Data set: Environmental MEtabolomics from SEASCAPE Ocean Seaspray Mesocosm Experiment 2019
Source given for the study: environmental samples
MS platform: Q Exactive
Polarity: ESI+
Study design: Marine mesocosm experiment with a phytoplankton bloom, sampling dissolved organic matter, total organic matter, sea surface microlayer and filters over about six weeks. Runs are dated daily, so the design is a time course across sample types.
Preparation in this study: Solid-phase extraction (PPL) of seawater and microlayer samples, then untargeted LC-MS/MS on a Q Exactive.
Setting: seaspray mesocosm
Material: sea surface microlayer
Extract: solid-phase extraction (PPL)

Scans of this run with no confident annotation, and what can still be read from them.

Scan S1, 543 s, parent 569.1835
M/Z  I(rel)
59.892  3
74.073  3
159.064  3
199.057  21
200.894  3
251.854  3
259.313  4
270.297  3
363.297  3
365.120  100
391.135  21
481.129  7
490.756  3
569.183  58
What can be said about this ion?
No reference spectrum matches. Formula candidates: C24H34NaO14+ (67% of fragment height); C30H33O9S+ (67% of fragment height). The first would be C24H34O14 as [M+Na]+. Under C24H34NaO14+: fragment formulas: 481.129 C20H26NaO12+, 391.135 C18H24NaO8+, 365.120 C16H22NaO8+, 199.057 C7H12NaO5+.

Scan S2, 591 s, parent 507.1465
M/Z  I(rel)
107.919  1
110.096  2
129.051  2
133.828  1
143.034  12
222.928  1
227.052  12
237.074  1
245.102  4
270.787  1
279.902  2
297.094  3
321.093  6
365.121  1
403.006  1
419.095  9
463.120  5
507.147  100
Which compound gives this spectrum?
Best ion formula, uncertain: C22H28NaO12+. Confidence 0.81.
Peak assignments: 129.051 C4H10NaO3+; 143.034 C6H7O4+; 227.052 C8H12NaO6+; 237.074 C12H13O5+; 245.102 C11H17O6+; 297.094 C12H18NaO7+; 321.093 C14H18NaO7+; 463.120 C20H24NaO11+ (C2H4O lost); 507.147 precursor

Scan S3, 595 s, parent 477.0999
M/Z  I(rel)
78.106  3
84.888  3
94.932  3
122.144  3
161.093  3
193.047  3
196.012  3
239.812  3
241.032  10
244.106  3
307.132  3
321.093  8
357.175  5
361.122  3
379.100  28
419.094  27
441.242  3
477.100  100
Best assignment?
Best ion formula, uncertain: C20H22NaO12+. Another ion of the same compound would help confirm this. Confidence 0.79.
Peak assignments: 161.093 C9H14NaO+; 193.047 C8H10NaO4+; 241.032 C8H10NaO7+; 244.106 C13H17NaO3+•; 321.093 C14H18NaO7+; 419.094 C18H20NaO10+ (C2H2O2 lost); 477.100 precursor
